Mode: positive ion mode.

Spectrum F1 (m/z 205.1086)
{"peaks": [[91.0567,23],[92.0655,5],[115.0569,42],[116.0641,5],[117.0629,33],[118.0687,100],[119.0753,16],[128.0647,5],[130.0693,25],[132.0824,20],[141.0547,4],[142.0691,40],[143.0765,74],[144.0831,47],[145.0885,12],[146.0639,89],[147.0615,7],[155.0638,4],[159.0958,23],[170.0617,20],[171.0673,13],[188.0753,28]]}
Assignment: Probably not a sample metabolite as such: calcium adduct ion, CaC6H19N3O2+. Confidence 0.71. It comes off at 1.8 min.

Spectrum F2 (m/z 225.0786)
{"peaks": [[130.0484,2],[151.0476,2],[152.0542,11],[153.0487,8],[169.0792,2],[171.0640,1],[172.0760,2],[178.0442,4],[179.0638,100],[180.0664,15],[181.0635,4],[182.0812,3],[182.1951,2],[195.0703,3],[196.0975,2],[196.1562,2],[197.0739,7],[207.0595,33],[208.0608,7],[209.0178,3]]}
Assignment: Best ion formula, uncertain: C12H9N4O+. Much of the strong signal is not assigned to this ion. It comes off at 2.9 min.

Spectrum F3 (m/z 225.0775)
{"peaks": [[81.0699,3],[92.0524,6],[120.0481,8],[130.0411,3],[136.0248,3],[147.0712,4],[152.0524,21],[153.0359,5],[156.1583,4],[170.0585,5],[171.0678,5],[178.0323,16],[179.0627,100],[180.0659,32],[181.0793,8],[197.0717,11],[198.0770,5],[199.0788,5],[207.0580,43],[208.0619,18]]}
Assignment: Best ion formula, uncertain: C12H9N4O+. This scan alone may not settle the call. Much of the strong signal is not assigned to this ion. It comes off at 3.2 min.

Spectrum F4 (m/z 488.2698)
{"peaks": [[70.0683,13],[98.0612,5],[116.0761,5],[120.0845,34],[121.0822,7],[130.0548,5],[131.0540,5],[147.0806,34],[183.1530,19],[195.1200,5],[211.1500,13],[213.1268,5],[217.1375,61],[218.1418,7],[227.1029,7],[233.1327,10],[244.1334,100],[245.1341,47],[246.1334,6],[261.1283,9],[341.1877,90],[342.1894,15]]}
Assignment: Best ion formula, uncertain: C21H38N5O8+. The call may need more than this one scan. Confidence 0.62. It comes off at 2.4 min.

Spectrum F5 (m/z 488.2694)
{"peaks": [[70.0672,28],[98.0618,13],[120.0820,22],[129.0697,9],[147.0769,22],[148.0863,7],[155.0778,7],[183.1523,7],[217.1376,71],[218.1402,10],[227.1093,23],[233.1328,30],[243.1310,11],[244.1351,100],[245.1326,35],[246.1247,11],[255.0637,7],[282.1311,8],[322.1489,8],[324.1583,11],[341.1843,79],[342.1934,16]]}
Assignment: Best ion formula, uncertain: C21H38N5O8+. The call may need more than this one scan. Confidence 0.65. It comes off at 2.2 min.

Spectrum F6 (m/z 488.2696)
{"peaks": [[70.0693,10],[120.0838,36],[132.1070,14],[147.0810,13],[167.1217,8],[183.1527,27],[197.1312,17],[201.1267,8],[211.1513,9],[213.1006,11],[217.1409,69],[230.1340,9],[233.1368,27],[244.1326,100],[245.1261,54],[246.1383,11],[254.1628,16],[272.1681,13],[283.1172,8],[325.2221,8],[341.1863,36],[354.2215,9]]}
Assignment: Best ion formula, uncertain: C21H38N5O8+. The call may need more than this one scan. Confidence 0.63. It comes off at 2.2 min.

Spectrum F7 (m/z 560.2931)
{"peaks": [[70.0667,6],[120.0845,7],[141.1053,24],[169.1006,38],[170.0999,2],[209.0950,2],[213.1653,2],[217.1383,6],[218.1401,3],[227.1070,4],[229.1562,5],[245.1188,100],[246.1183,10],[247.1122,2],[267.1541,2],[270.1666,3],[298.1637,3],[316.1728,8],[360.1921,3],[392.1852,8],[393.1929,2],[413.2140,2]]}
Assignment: Likely formula C24H41N5O10 ([M+H]+, ion C24H42N5O10+). This scan alone may not settle the call. Confidence 0.82. It comes off at 2.4 min.
Candidates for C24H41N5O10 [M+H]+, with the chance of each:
CCC(C)C(NC(=O)C(CCC(=O)O)NC(=O)C(N)C(C)O)C(=O)N1CCCC1C(=O)NC(C(=O)O)C(C)O (in silico) (10%)
CC(C)CC(NC(=O)C(CCC(=O)O)NC(=O)C(N)C(C)O)C(=O)N1CCCC1C(=O)NC(C(=O)O)C(C)O (in silico) (6%)
not listed (84%)

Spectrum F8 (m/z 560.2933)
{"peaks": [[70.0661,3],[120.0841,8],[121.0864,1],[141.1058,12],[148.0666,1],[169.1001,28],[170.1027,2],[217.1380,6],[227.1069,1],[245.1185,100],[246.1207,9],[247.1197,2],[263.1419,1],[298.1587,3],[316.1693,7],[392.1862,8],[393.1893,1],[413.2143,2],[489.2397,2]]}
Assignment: Likely formula C24H41N5O10 ([M+H]+, ion C24H42N5O10+). This scan alone may not settle the call. Confidence 0.77. It comes off at 2.4 min.
Candidates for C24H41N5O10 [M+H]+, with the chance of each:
CCC(C)C(NC(=O)C(CCC(=O)O)NC(=O)C(N)C(C)O)C(=O)N1CCCC1C(=O)NC(C(=O)O)C(C)O (in silico) (9%)
CC(C)CC(NC(=O)C(CCC(=O)O)NC(=O)C(N)C(C)O)C(=O)N1CCCC1C(=O)NC(C(=O)O)C(C)O (in silico) (5%)
not listed (86%)

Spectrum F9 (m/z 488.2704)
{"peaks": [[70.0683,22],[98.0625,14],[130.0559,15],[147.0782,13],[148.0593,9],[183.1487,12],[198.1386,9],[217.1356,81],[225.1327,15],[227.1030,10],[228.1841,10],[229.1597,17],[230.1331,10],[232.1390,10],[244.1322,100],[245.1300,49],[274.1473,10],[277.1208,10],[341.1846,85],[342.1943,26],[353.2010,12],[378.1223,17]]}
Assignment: Best ion formula, uncertain: C21H38N5O8+. The call may need more than this one scan. Confidence 0.57. It comes off at 2.1 min.

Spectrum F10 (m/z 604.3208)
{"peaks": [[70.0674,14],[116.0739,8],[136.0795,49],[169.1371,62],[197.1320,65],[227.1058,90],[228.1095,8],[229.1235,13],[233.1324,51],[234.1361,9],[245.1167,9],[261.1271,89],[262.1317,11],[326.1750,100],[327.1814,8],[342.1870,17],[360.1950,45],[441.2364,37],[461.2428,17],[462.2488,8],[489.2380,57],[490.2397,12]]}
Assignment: [M+H]+ of C29H42N6O8; probably CC(C)C(N)C(=O)N1CCCC1C(=O)NC(Cc1ccc(O)cc1)C(=O)N1CCCC1C(=O)NC(CCC(N)=O)C(=O)O or a near isomer. What was isolated is the M+1 isotope of that ion. Confidence 0.72. It comes off at 2.3 min.

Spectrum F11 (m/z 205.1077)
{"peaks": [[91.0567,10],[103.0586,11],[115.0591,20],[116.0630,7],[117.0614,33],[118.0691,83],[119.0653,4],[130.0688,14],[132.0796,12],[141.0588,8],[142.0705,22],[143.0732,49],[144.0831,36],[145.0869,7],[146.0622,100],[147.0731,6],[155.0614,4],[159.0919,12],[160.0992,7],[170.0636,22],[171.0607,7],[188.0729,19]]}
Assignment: Probably not a sample metabolite as such: calcium adduct ion, CaC6H19N3O2+. Confidence 0.71. It comes off at 1.7 min.

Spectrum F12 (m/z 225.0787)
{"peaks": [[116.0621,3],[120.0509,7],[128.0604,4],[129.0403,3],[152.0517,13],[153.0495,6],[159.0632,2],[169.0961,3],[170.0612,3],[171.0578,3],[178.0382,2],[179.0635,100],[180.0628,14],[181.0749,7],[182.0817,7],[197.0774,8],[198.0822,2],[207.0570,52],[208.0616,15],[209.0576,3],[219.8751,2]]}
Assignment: Best ion formula, uncertain: C12H9N4O+. Much of the strong signal is not assigned to this ion. It comes off at 3.0 min.

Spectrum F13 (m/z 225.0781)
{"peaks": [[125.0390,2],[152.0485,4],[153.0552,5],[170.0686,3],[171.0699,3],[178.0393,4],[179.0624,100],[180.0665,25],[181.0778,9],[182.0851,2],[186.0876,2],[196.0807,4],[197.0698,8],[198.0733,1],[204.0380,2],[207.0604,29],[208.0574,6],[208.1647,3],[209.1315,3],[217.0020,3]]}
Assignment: Best ion formula, uncertain: C12H9N4O+. Much of the strong signal is not assigned to this ion. It comes off at 3.0 min.

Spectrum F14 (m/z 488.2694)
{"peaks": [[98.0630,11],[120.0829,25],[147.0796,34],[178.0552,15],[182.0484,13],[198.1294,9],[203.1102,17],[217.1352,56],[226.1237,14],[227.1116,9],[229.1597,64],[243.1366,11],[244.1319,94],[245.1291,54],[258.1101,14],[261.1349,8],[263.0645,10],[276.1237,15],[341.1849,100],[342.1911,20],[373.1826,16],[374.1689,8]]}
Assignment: Best ion formula, uncertain: C21H38N5O8+. The call may need more than this one scan. Confidence 0.67. It comes off at 1.9 min.

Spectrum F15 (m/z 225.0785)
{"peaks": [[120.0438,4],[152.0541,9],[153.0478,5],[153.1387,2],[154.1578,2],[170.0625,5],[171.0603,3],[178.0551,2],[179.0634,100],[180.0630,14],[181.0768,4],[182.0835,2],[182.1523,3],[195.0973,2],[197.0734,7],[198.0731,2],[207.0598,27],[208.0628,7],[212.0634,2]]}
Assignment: Best ion formula, uncertain: C12H9N4O+. Much of the strong signal is not assigned to this ion. It comes off at 2.9 min.

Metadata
Species: Pseudomonas aeruginosa
MS platform: microTOF LC
Strain: PA14
Genotype: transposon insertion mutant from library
Extract: ethyl acetate/methanol
Dataset: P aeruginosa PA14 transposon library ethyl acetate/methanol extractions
